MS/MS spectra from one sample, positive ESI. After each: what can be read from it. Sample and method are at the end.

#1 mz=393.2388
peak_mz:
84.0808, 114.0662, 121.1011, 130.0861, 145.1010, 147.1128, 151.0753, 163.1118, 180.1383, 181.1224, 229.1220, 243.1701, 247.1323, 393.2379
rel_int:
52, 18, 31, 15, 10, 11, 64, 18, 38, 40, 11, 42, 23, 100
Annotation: Likely formula C21H32N2O5 ([M+H]+, ion C21H33N2O5+). tR 3.3 min.
Fragment ions: 84.0808 C5H10N+; 121.1011 C9H13+; 130.0861 C6H12NO2+; 145.1010 C11H13+; 147.1128 C6H15N2O2+; 151.0753 C9H11O2+; 163.1118 C11H15O+; 180.1383 C11H18NO+; 181.1224 C11H17O2+; 229.1220 C15H17O2+ (C6H16N2O3 lost); 243.1701 C12H23N2O3+ (C9H10O2 lost); 247.1323 C15H19O3+ (C6H14N2O2 lost); 393.2379 C21H33N2O5+ (precursor)

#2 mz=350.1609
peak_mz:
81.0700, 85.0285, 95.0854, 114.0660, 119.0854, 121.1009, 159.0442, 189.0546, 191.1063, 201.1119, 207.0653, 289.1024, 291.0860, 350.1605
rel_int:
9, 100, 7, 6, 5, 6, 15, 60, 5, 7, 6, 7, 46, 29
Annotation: Tentative composition C18H24NO6+. tR 3.4 min.
Fragment ions: 81.0700 C6H9+; 85.0285 C4H5O2+; 95.0854 C7H11+; 119.0854 C9H11+; 121.1009 C9H13+; 159.0442 C10H7O2+ (C8H17NO4 lost); 189.0546 C11H9O3+ (C7H15NO3 lost); 191.1063 C12H15O2+ (C6H9NO4 lost); 201.1119 C10H17O4+ (C8H7NO2 lost); 207.0653 C11H11O4+ (C7H13NO2 lost); 291.0860 C15H15O6+ (C3H9N lost); 350.1605 C18H24NO6+ (precursor)

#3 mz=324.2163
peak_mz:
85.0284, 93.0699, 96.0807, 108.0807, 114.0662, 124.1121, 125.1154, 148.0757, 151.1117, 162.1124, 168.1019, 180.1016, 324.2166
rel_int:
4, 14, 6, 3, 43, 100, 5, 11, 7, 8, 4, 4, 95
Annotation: Tentative composition C18H30NO4+. This spectrum alone may not be enough to confirm it. tR 3.3 min.
Fragment ions: 93.0699 C7H9+; 151.1117 C10H15O+ (C8H15NO3 lost); 162.1124 C7H16NO3+ (C11H14O lost); 180.1016 C10H14NO2+ (C8H16O2 lost); 324.2166 C18H30NO4+ (precursor)

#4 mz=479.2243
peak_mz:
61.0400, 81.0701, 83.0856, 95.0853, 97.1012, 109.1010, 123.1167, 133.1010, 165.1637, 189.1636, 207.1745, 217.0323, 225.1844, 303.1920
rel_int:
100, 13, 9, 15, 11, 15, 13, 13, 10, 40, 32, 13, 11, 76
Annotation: Likely formula C23H36O9 ([M+Na]+, ion C23H36NaO9+). tR 4.6 min.
Fragment ions: 81.0701 C6H9+; 83.0856 C6H11+; 95.0853 C7H11+; 97.1012 C7H13+; 109.1010 C8H13+; 123.1167 C9H15+; 133.1010 C10H13+; 165.1637 C12H21+; 189.1636 C14H21+; 207.1745 C14H23O+; 217.0323 C6H10NaO7+; 225.1844 C14H25O2+; 303.1920 C17H28NaO3+ (C6H8O6 lost)

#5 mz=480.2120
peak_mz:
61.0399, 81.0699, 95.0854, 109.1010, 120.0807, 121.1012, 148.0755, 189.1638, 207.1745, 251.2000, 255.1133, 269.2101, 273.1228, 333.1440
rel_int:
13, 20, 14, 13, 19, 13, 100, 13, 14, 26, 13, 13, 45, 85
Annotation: Tentative composition C26H30N3O6+. tR 4.3 min.
Fragment ions: 81.0699 C6H9+; 95.0854 C7H11+; 109.1010 C8H13+; 120.0807 C8H10N+; 121.1012 C9H13+; 148.0755 C9H10NO+; 189.1638 C14H21+; 207.1745 C14H23O+; 255.1133 C15H15N2O2+; 273.1228 C15H17N2O3+; 333.1440 C17H21N2O5+ (C9H9NO lost)

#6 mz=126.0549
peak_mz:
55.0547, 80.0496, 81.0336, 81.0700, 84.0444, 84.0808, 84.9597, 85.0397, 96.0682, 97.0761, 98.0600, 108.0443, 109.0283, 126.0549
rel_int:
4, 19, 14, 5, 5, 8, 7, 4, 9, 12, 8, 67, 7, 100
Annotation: Likely formula C6H7NO2 ([M+H]+, ion C6H8NO2+). tR 3.5 min.
Fragment ions: 55.0547 C4H7+ (C2HNO2 lost); 80.0496 C5H6N+ (CH2O2 lost); 81.0336 C5H5O+ (CH3NO lost); 84.0444 C4H6NO+ (C2H2O lost); 98.0600 C5H8NO+ (CO lost); 108.0443 C6H6NO+ (H2O lost); 109.0283 C6H5O2+ (NH3 lost); 126.0549 C6H8NO2+ (precursor)

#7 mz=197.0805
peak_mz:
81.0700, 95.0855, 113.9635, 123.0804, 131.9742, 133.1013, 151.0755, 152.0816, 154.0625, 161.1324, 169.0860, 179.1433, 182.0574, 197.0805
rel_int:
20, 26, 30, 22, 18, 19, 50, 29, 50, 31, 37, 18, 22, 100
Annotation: Precursor loses CO to 169.0860, CH2O2 to 151.0755, C2H2O3 to 123.0804. Fragments with one fitting formula: 152.0816 C7H10N3O+, 123.0804 C8H11O+, 95.0855 C7H11+, 81.0700 C6H9+. No confident formula. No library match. tR 4.0 min.

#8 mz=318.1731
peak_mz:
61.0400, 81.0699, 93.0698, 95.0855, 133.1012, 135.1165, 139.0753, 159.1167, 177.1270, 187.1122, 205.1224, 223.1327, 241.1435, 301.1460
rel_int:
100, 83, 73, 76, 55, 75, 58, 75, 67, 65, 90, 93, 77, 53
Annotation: Precursor loses NH3 to 301.1460. Fragments with one fitting formula: 159.1167 C12H15+, 135.1165 C10H15+, 133.1012 C10H13+, 95.0855 C7H11+, 93.0698 C7H9+, 81.0699 C6H9+. No confident formula. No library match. tR 3.6 min.

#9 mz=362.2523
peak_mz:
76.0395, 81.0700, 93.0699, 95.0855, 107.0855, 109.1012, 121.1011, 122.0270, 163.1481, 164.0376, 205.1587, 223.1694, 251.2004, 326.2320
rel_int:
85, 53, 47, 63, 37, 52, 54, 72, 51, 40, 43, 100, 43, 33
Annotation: Likely formula C18H35NO6 ([M+H]+, ion C18H36NO6+). tR 3.4 min.
Fragment ions: 76.0395 C2H6NO2+; 81.0700 C6H9+; 93.0699 C7H9+; 95.0855 C7H11+; 107.0855 C8H11+; 109.1012 C8H13+; 121.1011 C9H13+; 163.1481 C12H19+ (C6H17NO6 lost); 251.2004 C16H27O2+ (C2H9NO4 lost); 326.2320 C18H32NO4+ (2 H2O lost)
Chance of each structure for C18H35NO6 [M+H]+: O=C(O)CNC(=O)CCCCCCCC(O)C(O)CCCCCCO (in silico): 16%; not listed: 84%

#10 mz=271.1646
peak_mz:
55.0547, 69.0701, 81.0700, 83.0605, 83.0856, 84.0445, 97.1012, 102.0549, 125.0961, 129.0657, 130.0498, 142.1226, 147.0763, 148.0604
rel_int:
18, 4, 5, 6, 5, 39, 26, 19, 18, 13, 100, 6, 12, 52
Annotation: Likely formula C13H22N2O4 ([M+H]+, ion C13H23N2O4+). Class: Carboxylic acids and derivatives. tR 3.5 min.
Fragment ions: 55.0547 C4H7+; 69.0701 C5H9+; 81.0700 C6H9+ (C7H14N2O4 lost); 83.0605 C4H7N2+ (C9H16O4 lost); 83.0856 C6H11+ (C7H12N2O4 lost); 84.0445 C4H6NO+ (C9H17NO3 lost); 97.1012 C7H13+ (C6H10N2O4 lost); 102.0549 C4H8NO2+ (C9H15NO2 lost); 125.0961 C8H13O+ (C5H10N2O3 lost); 129.0657 C5H9N2O2+ (C8H14O2 lost); 130.0498 C5H8NO3+ (C8H15NO lost); 142.1226 C8H16NO+ (C5H7NO3 lost); 147.0763 C5H11N2O3+ (C8H12O lost); 148.0604 C5H10NO4+ (C8H13N lost)

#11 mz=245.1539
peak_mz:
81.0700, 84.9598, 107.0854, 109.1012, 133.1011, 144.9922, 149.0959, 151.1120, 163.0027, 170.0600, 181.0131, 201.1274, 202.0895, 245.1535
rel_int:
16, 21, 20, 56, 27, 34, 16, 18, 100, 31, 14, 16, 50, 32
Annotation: Ion formula C16H21O2+; adduct and structure open. This scan alone may not settle the call. tR 3.9 min.

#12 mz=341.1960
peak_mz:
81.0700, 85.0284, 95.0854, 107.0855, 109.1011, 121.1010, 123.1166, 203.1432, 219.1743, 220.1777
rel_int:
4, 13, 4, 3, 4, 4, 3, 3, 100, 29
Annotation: Ion formula C18H29O6+; adduct and structure open. This scan alone may not settle the call. tR 4.4 min.
Fragment ions: 81.0700 C6H9+; 85.0284 C4H5O2+; 95.0854 C7H11+; 219.1743 C15H23O+ (C3H6O5 lost)

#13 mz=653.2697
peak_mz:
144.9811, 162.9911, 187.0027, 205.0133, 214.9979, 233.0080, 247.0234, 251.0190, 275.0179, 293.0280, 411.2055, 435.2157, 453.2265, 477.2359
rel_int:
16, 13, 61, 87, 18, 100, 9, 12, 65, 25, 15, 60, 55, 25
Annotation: Precursor loses C6H8O6 to 477.2359. Formula candidates: C34H41N2O11+ 0.09. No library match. tR 4.8 min.

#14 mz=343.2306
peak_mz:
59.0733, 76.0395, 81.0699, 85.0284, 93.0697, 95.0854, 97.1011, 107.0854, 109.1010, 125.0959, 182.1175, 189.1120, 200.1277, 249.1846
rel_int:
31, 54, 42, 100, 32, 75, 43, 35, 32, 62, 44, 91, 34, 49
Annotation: Fragments with one fitting formula: 109.1010 C8H13+, 107.0854 C8H11+, 97.1011 C7H13+, 95.0854 C7H11+, 93.0697 C7H9+, 85.0284 C4H5O2+, 81.0699 C6H9+, 76.0395 C2H6NO2+. No confident formula. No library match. tR 4.7 min.

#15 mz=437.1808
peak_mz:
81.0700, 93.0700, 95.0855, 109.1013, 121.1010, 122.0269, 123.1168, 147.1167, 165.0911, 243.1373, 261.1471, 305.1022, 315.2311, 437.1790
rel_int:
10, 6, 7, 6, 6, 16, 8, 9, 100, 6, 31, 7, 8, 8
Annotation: Tentative composition C22H29O9+. tR 3.8 min.
Fragment ions: 81.0700 C6H9+; 93.0700 C7H9+; 95.0855 C7H11+; 109.1013 C8H13+; 121.1010 C9H13+; 123.1168 C9H15+; 147.1167 C11H15+; 165.0911 C10H13O2+; 243.1373 C16H19O2+ (C6H10O7 lost); 261.1471 C16H21O3+ (C6H8O6 lost); 305.1022 C16H17O6+ (C6H12O3 lost); 437.1790 C22H29O9+ (precursor)

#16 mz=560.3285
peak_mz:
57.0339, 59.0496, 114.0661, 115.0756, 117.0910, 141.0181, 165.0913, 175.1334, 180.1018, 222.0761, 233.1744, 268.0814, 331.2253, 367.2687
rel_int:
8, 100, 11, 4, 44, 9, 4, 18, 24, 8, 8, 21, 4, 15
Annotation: Fragments with one fitting formula: 117.0910 C6H13O2+, 114.0661 C4H8N3O+, 59.0496 C3H7O+, 57.0339 C3H5O+. No confident formula. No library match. tR 3.5 min.

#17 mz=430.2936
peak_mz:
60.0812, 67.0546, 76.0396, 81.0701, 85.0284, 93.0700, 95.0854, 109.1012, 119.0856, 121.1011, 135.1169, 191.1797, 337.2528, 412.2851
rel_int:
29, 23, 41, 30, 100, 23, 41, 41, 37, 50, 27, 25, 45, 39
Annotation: Tentative composition C26H40NO4+. Class: Steroids and steroid derivatives. This scan alone may not settle the call. tR 5.0 min.
Fragment ions: 60.0812 C3H10N+; 67.0546 C5H7+; 76.0396 C2H6NO2+; 81.0701 C6H9+; 85.0284 C4H5O2+; 93.0700 C7H9+; 95.0854 C7H11+; 109.1012 C8H13+; 119.0856 C9H11+; 121.1011 C9H13+; 135.1169 C10H15+; 191.1797 C14H23+; 337.2528 C24H33O+ (C2H7NO3 lost); 412.2851 C26H38NO3+ (H2O lost)

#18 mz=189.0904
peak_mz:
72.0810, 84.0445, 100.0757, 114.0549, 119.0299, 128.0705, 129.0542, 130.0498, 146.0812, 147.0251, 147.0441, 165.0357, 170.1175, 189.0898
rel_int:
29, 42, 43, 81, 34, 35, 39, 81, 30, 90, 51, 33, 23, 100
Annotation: Precursor loses C3H6 to 147.0441. Fragments with one fitting formula: 72.0810 C4H10N+. No confident formula. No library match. tR 4.8 min.

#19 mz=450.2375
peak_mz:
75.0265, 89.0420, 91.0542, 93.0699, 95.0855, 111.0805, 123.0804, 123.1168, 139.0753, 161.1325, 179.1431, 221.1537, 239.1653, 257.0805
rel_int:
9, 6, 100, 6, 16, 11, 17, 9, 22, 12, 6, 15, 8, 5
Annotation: Fragments with one fitting formula: 161.1325 C12H17+, 123.1168 C9H15+, 123.0804 C8H11O+, 111.0805 C7H11O+, 95.0855 C7H11+, 93.0699 C7H9+, 91.0542 C7H7+. No confident formula. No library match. tR 3.9 min.

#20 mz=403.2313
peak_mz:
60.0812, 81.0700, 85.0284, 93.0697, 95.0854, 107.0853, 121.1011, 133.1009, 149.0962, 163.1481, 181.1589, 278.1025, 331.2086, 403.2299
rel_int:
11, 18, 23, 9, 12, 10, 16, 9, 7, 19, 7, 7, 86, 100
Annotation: Tentative composition C18H36NaO8+. tR 3.9 min.
Fragment ions: 81.0700 C6H9+; 85.0284 C4H5O2+; 93.0697 C7H9+; 95.0854 C7H11+; 107.0853 C8H11+; 121.1011 C9H13+; 133.1009 C10H13+; 149.0962 C10H13O+; 163.1481 C12H19+; 181.1589 C12H21O+; 331.2086 C15H32NaO6+ (C3H4O2 lost); 403.2299 C18H36NaO8+ (precursor)
Chance of each structure for C18H36O8 [M+Na]+: CCC(C)COCCOCCOCCOCCOCCOCCC(=O)O: 20%; CCCCCOCCOCCOCCOCCOCCOCCC(=O)O: 6%; not listed: 74%

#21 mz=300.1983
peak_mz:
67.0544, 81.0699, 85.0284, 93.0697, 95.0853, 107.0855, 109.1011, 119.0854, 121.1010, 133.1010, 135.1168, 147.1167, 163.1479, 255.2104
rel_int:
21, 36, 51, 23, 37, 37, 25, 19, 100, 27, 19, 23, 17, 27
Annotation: Tentative composition C16H30NO2S+. tR 4.7 min.
Fragment ions: 67.0544 C5H7+; 81.0699 C6H9+; 85.0284 C4H5O2+; 93.0697 C7H9+; 95.0853 C7H11+; 107.0855 C8H11+ (C8H19NO2S lost); 109.1011 C8H13+ (C8H17NO2S lost); 119.0854 C9H11+ (C7H19NO2S lost); 121.1010 C9H13+ (C7H17NO2S lost); 133.1010 C10H13+ (C6H17NO2S lost); 135.1168 C10H15+ (C6H15NO2S lost); 147.1167 C11H15+ (C5H15NO2S lost); 163.1479 C12H19+ (C4H11NO2S lost)

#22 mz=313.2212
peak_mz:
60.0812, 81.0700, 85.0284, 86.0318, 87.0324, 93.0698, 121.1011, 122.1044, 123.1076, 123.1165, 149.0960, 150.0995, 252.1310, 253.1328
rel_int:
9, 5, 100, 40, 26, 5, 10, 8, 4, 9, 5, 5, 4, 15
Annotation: Fragments with one fitting formula: 123.1165 C9H15+, 121.1011 C9H13+, 93.0698 C7H9+, 85.0284 C4H5O2+, 60.0812 C3H10N+. No confident formula. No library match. tR 3.7 min.

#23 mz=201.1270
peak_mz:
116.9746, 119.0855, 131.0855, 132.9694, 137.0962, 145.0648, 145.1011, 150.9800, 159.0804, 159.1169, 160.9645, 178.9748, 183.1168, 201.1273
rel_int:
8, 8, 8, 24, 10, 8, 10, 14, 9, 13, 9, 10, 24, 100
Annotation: Ion formula C14H17O+; adduct and structure open. This scan alone may not settle the call. tR 3.6 min.
Fragment ions: 119.0855 C9H11+ (C5H6O lost); 131.0855 C10H11+ (C4H6O lost); 137.0962 C9H13O+ (C5H4 lost); 145.0648 C10H9O+ (C4H8 lost); 145.1011 C11H13+ (C3H4O lost); 159.0804 C11H11O+ (C3H6 lost); 159.1169 C12H15+ (C2H2O lost); 183.1168 C14H15+ (H2O lost); 201.1273 C14H17O+ (precursor)

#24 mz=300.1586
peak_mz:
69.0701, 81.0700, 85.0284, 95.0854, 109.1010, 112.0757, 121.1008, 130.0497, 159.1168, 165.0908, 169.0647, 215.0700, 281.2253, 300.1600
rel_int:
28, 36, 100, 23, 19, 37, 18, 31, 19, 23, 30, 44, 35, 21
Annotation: Likely formula C18H21NO3 ([M+H]+, ion C18H22NO3+). tR 4.3 min.
Fragment ions: 69.0701 C5H9+; 81.0700 C6H9+; 85.0284 C4H5O2+; 95.0854 C7H11+; 109.1010 C8H13+ (C10H9NO3 lost); 112.0757 C6H10NO+ (C12H12O2 lost); 121.1008 C9H13+ (C9H9NO3 lost); 130.0497 C5H8NO3+ (C13H14 lost); 159.1168 C12H15+ (C6H7NO3 lost); 165.0908 C10H13O2+ (C8H9NO lost); 169.0647 C12H9O+ (C6H13NO2 lost); 215.0700 C13H11O3+ (C5H11N lost); 300.1600 C18H22NO3+ (precursor)
Chance of each structure for C18H21NO3 [M+H]+: O=C(C=CC=CC=Cc1ccc(O)c(O)c1)N1CCCCC1: 44%; O=C(CC=CC=Cc1ccc2c(c1)OCO2)N1CCCCC1: 3%; not listed: 53%

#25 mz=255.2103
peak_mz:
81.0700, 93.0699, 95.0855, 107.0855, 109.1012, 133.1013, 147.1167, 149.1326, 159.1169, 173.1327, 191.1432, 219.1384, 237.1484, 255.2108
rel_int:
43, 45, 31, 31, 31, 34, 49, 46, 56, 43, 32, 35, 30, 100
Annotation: Tentative composition C19H27+. tR 3.9 min.
Fragment ions: 81.0700 C6H9+ (C13H18 lost); 93.0699 C7H9+ (C12H18 lost); 95.0855 C7H11+ (C12H16 lost); 107.0855 C8H11+ (C11H16 lost); 109.1012 C8H13+ (C11H14 lost); 133.1013 C10H13+ (C9H14 lost); 147.1167 C11H15+ (C8H12 lost); 149.1326 C11H17+ (C8H10 lost); 159.1169 C12H15+ (C7H12 lost); 173.1327 C13H17+ (C6H10 lost); 255.2108 C19H27+ (precursor)
Chance of each structure for C19H26 [M+H]+: CC12C=CCC1C1CCC3=C=CCCC3(C)C1CC2: 14%; CC12C=CCC1C1CCC3=CCC=CC3(C)C1CC2: 10%; CC1=CCC2=C(CCC3C2CCC2(C)C=CCC32)C1: 3%; not listed: 73%

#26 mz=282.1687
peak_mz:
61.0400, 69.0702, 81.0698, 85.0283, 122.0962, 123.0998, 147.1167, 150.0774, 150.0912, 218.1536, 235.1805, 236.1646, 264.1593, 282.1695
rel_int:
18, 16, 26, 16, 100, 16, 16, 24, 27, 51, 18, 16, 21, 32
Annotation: Likely formula C15H23NO4 ([M+H]+, ion C15H24NO4+). tR 4.7 min.
Fragment ions: 69.0702 C5H9+; 81.0698 C6H9+; 85.0283 C4H5O2+ (C11H19NO2 lost); 122.0962 C8H12N+ (C7H12O4 lost); 147.1167 C11H15+ (C4H9NO4 lost); 150.0912 C9H12NO+ (C6H12O3 lost); 218.1536 C14H20NO+ (CH2O2 + H2O lost); 236.1646 C14H22NO2+ (CH2O2 lost); 264.1593 C15H22NO3+ (H2O lost); 282.1695 C15H24NO4+ (precursor)

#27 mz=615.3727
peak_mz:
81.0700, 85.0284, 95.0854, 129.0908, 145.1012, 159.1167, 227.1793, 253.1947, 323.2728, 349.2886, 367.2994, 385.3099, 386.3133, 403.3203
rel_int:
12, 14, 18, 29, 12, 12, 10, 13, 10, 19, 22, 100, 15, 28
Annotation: Likely formula C32H54O11 ([M+H]+, ion C32H55O11+). tR 4.5 min.
Fragment ions: 81.0700 C6H9+; 85.0284 C4H5O2+; 95.0854 C7H11+; 129.0908 C7H13O2+; 145.1012 C11H13+; 159.1167 C12H15+; 227.1793 C17H23+; 253.1947 C19H25+; 323.2728 C24H35+; 385.3099 C26H41O2+; 403.3203 C26H43O3+

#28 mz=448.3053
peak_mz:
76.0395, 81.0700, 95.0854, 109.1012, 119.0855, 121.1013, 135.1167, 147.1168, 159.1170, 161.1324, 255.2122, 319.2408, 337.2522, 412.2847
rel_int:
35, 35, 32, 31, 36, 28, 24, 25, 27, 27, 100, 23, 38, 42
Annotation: Ion formula C26H42NO5+; adduct and structure open. tR 4.6 min.
Fragment ions: 76.0395 C2H6NO2+; 81.0700 C6H9+; 95.0854 C7H11+; 109.1012 C8H13+; 119.0855 C9H11+; 121.1013 C9H13+; 135.1167 C10H15+; 147.1168 C11H15+; 159.1170 C12H15+; 161.1324 C12H17+; 319.2408 C24H31+ (C2H11NO5 lost); 337.2522 C24H33O+ (C2H9NO4 lost); 412.2847 C26H38NO3+ (2 H2O lost)
Chance of each structure for C26H41NO5 [M+H]+: CC(=CCC(=O)NCC(=O)O)C1CCC2C3C(O)CC4CC(O)CCC4(C)C3CCC12C (in silico): 19%; not listed: 81%

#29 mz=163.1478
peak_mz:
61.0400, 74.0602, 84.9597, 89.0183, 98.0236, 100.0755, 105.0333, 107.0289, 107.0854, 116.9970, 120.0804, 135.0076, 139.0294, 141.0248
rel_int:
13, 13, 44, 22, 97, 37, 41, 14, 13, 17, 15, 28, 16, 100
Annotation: Precursor loses C4H8 to 107.0854. Fragments with one fitting formula: 107.0854 C8H11+. No confident formula. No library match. tR 4.9 min.

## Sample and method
Species: Homo sapiens
MS platform: Q Exactive
Study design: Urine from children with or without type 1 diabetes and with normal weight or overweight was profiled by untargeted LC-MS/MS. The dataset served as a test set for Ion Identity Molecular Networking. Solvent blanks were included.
Material: urine
Clinical group: no diabetes, overweight
Method: C18 RP-UHPLC, positive mode, Q Exactive
Title: IIN - Seed Urine Data
Tags: Urine, Diabetes, Human
